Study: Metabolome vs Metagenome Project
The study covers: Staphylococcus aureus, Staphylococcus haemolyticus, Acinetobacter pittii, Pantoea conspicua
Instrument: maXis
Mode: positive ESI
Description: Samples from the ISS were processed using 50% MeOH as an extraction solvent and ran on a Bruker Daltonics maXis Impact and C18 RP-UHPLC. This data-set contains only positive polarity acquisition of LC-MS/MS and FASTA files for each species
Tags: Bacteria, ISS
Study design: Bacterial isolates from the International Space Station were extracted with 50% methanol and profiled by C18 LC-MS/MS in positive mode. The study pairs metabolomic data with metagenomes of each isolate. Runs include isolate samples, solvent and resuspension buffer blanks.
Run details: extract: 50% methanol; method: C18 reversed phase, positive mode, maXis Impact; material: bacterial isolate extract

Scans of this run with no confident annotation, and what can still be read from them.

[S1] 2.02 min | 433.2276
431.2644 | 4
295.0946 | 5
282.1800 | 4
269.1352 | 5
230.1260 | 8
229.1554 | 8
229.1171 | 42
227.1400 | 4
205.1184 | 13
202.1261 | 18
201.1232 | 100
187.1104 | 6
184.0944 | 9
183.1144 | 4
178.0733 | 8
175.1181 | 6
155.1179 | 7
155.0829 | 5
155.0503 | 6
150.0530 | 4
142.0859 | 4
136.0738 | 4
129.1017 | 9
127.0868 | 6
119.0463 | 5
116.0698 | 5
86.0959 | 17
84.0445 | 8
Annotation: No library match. Formula: undetermined. By mass alone: 155.1179 C8H15N2O+, 127.0868 C6H11N2O+, 86.0959 C5H12N+, 84.0445 C4H6NO+.

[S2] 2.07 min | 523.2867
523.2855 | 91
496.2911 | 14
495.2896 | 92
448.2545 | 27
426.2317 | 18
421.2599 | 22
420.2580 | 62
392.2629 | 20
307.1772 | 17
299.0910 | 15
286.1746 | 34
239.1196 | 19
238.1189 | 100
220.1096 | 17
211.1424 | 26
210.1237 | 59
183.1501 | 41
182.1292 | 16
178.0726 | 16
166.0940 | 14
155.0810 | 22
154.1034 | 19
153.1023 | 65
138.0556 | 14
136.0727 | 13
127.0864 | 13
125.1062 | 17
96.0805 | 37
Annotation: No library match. Formula: undetermined. Neutral losses: CO to 495.2896, C2H5NO2 to 448.2545. By mass alone: 153.1023 C8H13N2O+, 138.0556 C7H8NO2+, 96.0805 C6H10N+.

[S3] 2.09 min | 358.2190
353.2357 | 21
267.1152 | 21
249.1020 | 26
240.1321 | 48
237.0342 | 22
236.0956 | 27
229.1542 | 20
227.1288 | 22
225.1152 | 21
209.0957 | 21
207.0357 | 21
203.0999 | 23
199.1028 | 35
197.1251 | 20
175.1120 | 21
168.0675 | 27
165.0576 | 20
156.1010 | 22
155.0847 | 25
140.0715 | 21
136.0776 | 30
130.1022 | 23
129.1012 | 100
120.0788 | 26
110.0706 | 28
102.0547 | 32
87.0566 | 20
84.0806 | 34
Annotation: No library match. Formula: undetermined. By mass alone: 155.0847 C12H11+, 110.0706 C5H8N3+, 102.0547 C4H8NO2+, 84.0806 C5H10N+.

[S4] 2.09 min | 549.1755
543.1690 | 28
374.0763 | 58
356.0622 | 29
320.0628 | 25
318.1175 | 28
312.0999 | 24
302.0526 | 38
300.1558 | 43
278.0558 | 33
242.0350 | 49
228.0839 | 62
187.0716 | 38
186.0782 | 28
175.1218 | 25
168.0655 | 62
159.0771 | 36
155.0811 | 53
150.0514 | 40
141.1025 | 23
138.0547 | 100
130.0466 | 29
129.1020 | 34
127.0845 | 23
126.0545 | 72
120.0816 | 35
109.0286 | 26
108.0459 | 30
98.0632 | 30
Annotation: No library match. Formula: undetermined. By mass alone: 141.1025 C7H13N2O+, 120.0816 C8H10N+, 109.0286 C6H5O2+.

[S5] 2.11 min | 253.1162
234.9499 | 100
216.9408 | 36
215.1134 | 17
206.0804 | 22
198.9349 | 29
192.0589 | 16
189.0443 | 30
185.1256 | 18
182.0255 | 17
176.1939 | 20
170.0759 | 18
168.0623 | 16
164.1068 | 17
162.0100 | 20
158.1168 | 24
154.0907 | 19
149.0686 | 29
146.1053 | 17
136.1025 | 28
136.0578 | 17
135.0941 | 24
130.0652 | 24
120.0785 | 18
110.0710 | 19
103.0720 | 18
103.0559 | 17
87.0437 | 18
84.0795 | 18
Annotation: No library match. Formula: undetermined. By mass alone: 87.0437 C4H7O2+.

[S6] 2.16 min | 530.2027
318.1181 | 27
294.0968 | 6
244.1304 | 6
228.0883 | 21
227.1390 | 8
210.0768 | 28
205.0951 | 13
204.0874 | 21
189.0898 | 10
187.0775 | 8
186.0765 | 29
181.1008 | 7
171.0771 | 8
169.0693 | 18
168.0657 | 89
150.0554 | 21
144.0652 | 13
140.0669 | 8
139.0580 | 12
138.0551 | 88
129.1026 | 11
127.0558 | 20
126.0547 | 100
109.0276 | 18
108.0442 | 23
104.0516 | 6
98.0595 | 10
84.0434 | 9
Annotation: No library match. Formula: undetermined. By mass alone: 168.0657 C8H10NO3+, 144.0652 C6H10NO3+, 138.0551 C7H8NO2+, 129.1026 C6H13N2O+, 84.0434 C4H6NO+.

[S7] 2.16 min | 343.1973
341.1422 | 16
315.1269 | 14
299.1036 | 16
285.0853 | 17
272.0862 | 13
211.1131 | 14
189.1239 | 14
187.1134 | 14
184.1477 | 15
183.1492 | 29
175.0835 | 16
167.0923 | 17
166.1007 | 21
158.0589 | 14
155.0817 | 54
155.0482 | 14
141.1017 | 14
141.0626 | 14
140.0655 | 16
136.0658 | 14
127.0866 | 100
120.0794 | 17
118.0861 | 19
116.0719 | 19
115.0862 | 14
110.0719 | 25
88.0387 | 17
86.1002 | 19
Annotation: Best ion formula, uncertain: C15H27N4O5+. Confidence 0.57.
Assigned peaks: 88.0387 = C3H6NO2+; 110.0719 = C5H8N3+; 115.0862 = C5H11N2O+; 118.0861 = C5H12NO2+; 127.0866 = C6H11N2O+; 141.1017 = C7H13N2O+; 155.0482 = C11H7O+; 155.0817 = C7H11N2O2+; 158.0589 = C10H8NO+; 167.0923 = C7H11N4O+; 183.1492 = C10H19N2O+; 189.1239 = C8H17N2O3+

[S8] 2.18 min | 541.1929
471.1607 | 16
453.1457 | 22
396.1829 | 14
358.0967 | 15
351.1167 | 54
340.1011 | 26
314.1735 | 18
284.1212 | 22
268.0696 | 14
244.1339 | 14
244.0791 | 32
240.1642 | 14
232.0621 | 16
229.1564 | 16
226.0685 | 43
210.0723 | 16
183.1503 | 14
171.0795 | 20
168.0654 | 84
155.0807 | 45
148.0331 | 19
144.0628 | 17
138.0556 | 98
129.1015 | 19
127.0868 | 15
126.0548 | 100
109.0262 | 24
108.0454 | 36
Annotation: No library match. Formula: undetermined. By mass alone: 138.0556 C7H8NO2+, 127.0868 C6H11N2O+.

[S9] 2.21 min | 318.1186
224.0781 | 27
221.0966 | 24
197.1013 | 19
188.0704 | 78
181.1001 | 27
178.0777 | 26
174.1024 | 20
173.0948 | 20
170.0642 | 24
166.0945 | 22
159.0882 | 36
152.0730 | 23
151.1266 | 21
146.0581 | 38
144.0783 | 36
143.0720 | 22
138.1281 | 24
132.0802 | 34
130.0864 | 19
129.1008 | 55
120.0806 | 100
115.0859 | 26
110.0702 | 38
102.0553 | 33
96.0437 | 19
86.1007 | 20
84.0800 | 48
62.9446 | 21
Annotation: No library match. Formula: undetermined. By mass alone: 130.0864 C6H12NO2+, 120.0806 C8H10N+, 115.0859 C5H11N2O+, 102.0553 C4H8NO2+, 84.0800 C5H10N+.

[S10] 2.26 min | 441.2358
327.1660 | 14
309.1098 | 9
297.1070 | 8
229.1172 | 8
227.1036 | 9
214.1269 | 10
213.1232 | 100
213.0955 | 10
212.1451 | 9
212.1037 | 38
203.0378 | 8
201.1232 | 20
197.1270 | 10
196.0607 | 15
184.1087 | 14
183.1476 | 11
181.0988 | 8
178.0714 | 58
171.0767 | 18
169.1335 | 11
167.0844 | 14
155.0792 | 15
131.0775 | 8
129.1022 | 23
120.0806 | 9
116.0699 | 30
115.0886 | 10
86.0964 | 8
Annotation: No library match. Formula: undetermined. By mass alone: 120.0806 C8H10N+, 116.0699 C5H10NO2+, 86.0964 C5H12N+.

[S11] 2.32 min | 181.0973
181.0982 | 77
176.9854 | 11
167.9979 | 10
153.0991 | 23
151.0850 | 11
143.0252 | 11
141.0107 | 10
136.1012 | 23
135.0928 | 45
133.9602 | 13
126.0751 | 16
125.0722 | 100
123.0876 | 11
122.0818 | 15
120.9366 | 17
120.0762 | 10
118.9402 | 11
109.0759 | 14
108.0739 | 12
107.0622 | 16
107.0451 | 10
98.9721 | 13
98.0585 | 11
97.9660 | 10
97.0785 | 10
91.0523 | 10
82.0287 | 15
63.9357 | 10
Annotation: Best ion formula, uncertain: C9H13N2O2+.

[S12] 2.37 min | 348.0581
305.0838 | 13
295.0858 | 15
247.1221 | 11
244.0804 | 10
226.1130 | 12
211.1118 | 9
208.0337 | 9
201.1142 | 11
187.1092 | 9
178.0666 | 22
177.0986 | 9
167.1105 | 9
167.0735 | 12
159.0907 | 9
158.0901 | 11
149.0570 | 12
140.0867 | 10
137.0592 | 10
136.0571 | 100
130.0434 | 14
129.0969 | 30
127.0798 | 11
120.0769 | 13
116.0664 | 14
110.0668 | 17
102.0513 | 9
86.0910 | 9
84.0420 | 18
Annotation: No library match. Formula: undetermined.

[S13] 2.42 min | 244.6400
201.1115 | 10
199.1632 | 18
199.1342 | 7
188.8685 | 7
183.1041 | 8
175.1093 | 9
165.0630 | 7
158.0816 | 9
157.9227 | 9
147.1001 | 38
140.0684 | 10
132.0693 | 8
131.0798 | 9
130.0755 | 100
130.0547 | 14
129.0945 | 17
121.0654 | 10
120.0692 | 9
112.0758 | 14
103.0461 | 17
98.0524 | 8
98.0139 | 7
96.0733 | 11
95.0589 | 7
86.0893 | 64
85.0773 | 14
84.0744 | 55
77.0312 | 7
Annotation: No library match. Formula: undetermined.

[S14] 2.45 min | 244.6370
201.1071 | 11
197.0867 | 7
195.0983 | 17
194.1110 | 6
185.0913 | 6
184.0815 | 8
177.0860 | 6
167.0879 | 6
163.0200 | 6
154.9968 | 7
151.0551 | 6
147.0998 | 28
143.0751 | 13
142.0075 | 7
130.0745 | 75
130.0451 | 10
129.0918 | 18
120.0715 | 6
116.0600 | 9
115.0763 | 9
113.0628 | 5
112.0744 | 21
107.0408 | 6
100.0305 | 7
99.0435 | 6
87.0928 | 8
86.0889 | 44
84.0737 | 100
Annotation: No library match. Formula: undetermined.

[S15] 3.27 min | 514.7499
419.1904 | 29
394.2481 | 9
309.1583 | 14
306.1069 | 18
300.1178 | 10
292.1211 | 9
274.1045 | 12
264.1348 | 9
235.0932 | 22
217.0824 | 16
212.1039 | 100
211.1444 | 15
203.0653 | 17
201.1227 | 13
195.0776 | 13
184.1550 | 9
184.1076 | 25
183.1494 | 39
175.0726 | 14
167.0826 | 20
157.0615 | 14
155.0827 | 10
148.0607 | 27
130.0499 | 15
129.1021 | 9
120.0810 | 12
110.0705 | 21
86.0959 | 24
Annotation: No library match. Formula: undetermined. By mass alone: 130.0499 C5H8NO3+, 120.0810 C8H10N+, 110.0705 C5H8N3+, 86.0959 C5H12N+.

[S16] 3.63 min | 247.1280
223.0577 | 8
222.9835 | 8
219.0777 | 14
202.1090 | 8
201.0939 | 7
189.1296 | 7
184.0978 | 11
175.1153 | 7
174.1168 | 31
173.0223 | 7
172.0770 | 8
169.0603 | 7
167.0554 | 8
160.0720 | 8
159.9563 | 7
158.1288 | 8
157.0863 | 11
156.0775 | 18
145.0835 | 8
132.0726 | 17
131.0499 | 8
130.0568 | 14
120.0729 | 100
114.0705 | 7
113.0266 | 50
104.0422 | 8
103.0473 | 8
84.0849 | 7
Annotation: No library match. Formula: undetermined. By mass alone: 157.0863 C8H13O3+.

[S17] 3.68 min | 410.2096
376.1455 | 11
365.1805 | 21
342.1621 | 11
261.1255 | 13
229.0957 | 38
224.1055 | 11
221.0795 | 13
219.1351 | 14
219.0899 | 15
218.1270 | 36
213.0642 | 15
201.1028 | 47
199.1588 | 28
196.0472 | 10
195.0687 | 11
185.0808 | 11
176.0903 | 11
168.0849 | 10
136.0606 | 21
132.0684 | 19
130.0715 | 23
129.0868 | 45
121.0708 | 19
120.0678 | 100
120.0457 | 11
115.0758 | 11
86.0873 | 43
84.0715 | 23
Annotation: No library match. Formula: undetermined. By mass alone: 115.0758 C6H11O2+.

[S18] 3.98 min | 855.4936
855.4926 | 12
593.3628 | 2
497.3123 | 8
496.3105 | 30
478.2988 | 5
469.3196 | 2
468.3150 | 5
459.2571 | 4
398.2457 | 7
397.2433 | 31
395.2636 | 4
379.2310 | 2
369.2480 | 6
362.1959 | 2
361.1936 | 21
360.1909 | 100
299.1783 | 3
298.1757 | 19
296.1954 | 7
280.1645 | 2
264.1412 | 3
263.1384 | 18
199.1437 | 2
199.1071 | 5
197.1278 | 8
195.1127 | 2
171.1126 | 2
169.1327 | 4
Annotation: [M+H]+ of C43H66N8O10; a weak lead is CC(C)C(NC(=O)C(NC(=O)C1CCCN1C(=O)C(N)C(C)O)C(C)C)C(=O)NC(C(=O)N1CCCC1C(=O)N1CCCC1C(=O)NC(Cc1ccccc1)C(=O)O)C(C)C or something close to it. Class: Polypeptides. Confidence 0.61.
Structure candidates for C43H66N8O10 [M+H]+, most likely first: CC(C)C(NC(=O)C(NC(=O)C1CCCN1C(=O)C(N)C(C)O)C(C)C)C(=O)NC(C(=O)N1CCCC1C(=O)N1CCCC1C(=O)NC(Cc1ccccc1)C(=O)O)C(C)C, p=0.61; something else, p=0.39
Assigned peaks: 197.1278 = C10H17N2O2+; 199.1071 = C9H15N2O3+; 263.1384 = C14H19N2O3+; 296.1954 = C15H26N3O3+; 855.4926 = precursor

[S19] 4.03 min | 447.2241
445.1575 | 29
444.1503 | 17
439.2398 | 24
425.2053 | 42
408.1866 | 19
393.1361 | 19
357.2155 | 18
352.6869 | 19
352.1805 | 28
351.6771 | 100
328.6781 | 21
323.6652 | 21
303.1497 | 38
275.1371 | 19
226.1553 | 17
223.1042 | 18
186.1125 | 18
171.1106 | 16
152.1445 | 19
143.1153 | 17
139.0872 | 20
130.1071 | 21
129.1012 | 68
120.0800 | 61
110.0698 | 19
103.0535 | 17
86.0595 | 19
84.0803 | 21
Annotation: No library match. Formula: undetermined. By mass alone: 139.0872 C7H11N2O+, 120.0800 C8H10N+, 103.0535 C8H7+, 86.0595 C4H8NO+, 84.0803 C5H10N+.
